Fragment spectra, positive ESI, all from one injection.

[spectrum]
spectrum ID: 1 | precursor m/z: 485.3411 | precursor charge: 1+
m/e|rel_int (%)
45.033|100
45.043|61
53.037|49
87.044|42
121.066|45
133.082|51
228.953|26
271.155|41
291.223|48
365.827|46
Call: Small ions: 87.044 C4H7O2+, 45.033 C2H5O+. Elutes at 1794 s. Collision energy 20.

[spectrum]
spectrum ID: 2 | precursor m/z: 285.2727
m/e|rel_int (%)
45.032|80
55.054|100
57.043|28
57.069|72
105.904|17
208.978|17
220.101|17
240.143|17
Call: Small ions: 57.069 C4H9+, 57.043 C2H5N2+, 55.054 C4H7+, 45.032 C2H5O+. The spectrum may be mixed. Elutes at 1780 s. Collision energy 20.

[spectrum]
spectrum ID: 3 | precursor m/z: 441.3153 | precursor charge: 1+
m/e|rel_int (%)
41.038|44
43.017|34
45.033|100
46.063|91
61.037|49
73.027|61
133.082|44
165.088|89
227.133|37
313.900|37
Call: Small ions: 73.027 C3H5O2+, 46.063 C2H8N+, 45.033 C2H5O+, 43.017 C2H3O+, 41.038 C3H5+. Elutes at 1802 s. Collision energy 20.

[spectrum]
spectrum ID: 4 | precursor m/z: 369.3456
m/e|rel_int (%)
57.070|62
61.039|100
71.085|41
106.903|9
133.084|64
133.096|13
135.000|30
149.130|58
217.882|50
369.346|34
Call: Small ions: 71.085 C5H11+, 57.070 C4H9+. Elutes at 1778 s. Collision energy 20.

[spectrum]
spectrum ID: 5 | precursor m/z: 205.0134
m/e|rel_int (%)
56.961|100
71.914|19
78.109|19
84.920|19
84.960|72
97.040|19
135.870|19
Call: Likely inorganic or metal-containing ion. (p = 0.65). Elutes at 1800 s. Collision energy 20.

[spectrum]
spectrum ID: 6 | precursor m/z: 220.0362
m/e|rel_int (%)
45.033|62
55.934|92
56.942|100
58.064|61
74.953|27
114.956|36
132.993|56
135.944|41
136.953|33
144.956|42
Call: Likely inorganic or metal-containing ion. (p = 0.65). Elutes at 1798 s. Collision energy 20.

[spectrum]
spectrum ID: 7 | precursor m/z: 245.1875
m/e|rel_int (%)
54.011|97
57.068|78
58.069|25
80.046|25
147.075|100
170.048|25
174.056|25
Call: Best ion formula, uncertain: C17H25O+. Elutes at 1797 s. Collision energy 20.

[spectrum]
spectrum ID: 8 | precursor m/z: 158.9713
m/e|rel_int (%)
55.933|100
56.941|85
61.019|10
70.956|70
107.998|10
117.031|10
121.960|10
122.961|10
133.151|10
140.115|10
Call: Likely iron adduct ion: FeC4H7O3+. (p = 0.92). Elutes at 1773 s. Collision energy 20.

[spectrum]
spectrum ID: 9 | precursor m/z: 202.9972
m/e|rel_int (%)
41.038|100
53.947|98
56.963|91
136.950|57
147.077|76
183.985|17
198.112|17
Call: Likely iron adduct ion: FeC6H11O4+. A better scan would help confirm this. (p = 0.75). Elutes at 1778 s. Collision energy 20.

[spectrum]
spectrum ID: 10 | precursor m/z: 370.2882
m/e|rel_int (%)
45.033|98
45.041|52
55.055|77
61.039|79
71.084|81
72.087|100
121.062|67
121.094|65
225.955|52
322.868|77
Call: Small ions: 71.084 C5H11+, 55.055 C4H7+, 45.033 C2H5O+. Elutes at 1788 s. Collision energy 20.

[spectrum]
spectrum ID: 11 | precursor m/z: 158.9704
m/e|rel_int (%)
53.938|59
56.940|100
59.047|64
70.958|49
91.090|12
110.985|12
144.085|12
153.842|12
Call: Likely inorganic or metal-containing ion. (p = 0.80). Elutes at 1795 s. Collision energy 20.

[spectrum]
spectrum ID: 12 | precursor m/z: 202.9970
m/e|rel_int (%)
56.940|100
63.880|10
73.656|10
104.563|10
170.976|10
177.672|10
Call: Likely inorganic or metal-containing ion. A better scan would help confirm this. (p = 0.78). Elutes at 1800 s. Collision energy 20.

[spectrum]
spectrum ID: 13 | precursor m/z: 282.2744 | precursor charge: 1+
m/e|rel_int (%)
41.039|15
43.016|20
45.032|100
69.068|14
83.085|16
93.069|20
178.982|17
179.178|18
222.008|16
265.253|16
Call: The ion is C18H36NO+. A better scan would help confirm this. (p = 0.95). Elutes at 1768 s. Collision energy 20.
Assigned peaks: 41.039 = C3H5+; 43.016 = C2H3O+; 45.032 = C2H5O+; 69.068 = C5H9+; 83.085 = C6H11+; 93.069 = C7H9+; 179.178 = C13H23+; 265.253 = C18H33O+

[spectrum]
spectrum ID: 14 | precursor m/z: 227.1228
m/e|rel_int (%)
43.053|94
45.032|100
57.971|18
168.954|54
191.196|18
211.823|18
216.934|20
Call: Small ions: 45.032 C2H5O+, 43.053 C3H7+. Elutes at 1778 s. Collision energy 20.

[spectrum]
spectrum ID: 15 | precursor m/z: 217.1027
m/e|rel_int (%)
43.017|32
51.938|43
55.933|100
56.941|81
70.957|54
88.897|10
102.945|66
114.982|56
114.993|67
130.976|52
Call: Likely inorganic or metal-containing ion. A better scan would help confirm this. (p = 0.78). Elutes at 1788 s. Collision energy 20.

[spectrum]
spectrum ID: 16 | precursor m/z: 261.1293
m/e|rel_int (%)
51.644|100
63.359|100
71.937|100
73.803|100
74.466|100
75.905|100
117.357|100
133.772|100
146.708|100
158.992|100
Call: The ion is C10H22NaO6+. Another ion of the same compound would help confirm this. Much of the strong signal is not assigned to this ion. Elutes at 1770 s. Collision energy 20.

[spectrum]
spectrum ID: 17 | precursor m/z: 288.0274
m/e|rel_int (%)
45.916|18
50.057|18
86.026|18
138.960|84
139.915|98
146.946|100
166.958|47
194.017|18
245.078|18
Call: Likely inorganic or metal-containing ion. (p = 0.65). Elutes at 1775 s. Collision energy 20.

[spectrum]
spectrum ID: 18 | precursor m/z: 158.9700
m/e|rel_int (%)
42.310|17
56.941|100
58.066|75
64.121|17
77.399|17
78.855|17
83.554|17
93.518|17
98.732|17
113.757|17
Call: Likely inorganic or metal-containing ion. A better scan would help confirm this. (p = 0.78). Elutes at 1776 s. Collision energy 20.

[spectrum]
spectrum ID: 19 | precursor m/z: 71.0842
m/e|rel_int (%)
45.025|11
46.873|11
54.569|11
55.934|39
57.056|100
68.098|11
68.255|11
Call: Best ion formula, uncertain: C5H11+. Possibly formed in the source. Much of the strong signal is not assigned to this ion. Elutes at 1790 s. Collision energy 20.

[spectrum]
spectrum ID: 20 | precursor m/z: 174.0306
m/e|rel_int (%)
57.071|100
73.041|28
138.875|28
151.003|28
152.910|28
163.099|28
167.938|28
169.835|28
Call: Best ion formula, uncertain: C5H8N3O2S+. A better scan would help confirm this. Much of the strong signal is not assigned to this ion. Elutes at 1767 s. Collision energy 20.

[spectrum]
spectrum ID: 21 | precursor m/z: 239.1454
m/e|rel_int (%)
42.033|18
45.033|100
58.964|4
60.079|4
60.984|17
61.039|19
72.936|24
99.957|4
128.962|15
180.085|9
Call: Likely formula C10H22O6 ([M+H]+, ion C10H23O6+). Class: Organooxygen compounds. A better scan would help confirm this. (p = 0.90). Elutes at 1780 s. Collision energy 20.
Chance of each structure for C10H22O6 [M+H]+: 26% pentaethylene glycol, OCCOCCOCCOCCOCCO; 74% other
Assigned peaks: 45.033 = C2H5O+

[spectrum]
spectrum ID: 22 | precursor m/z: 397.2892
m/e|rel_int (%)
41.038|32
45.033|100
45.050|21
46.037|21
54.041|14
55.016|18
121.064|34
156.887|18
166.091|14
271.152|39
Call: Formula candidates: C23H41O5+ 0.11. Small ions: 55.016 C3H3O+, 45.033 C2H5O+, 41.038 C3H5+. Elutes at 1770 s. Collision energy 20.

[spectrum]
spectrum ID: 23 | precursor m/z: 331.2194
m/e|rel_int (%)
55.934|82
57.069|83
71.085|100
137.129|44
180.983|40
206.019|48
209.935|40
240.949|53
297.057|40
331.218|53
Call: Small ions: 71.085 C5H11+, 57.069 C4H9+. Elutes at 1773 s. Collision energy 20.

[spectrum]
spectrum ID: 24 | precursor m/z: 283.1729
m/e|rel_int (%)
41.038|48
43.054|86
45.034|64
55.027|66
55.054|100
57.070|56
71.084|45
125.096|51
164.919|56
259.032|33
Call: Best ion formula, uncertain: C12H27O7+. A better scan would help confirm this. (p = 0.70). Elutes at 1800 s. Collision energy 20.
Chance of each structure for C12H26O7 [M+H]+: 28% Hexaethylene glycol, OCCOCCOCCOCCOCCOCCO; 72% other
Assigned peaks: 41.038 = C3H5+; 43.054 = C3H7+; 45.034 = C2H5O+; 55.054 = C4H7+; 57.070 = C4H9+; 71.084 = C5H11+; 125.096 = C8H13O+

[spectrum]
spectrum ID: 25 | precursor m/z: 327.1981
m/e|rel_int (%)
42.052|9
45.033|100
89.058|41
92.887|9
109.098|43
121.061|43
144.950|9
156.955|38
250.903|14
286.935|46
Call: Small ions: 89.058 C4H9O2+, 45.033 C2H5O+. Often a marker: 89.058 (polyethylene glycol unit); isomers are possible. Elutes at 1771 s. Collision energy 20.

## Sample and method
Sample origin: Homo sapiens
Instrument: Bruker TIMS tof MS
Material: urine
Extract: untreated raw urine
Run details: factor: Metabolite peak Area; chromatography: Reversed phase; Bruker Intensity Solo 1.8 C18-2 (2.1 × 100 mm 1.8 μm 90 Å); sample source: Urine
Title: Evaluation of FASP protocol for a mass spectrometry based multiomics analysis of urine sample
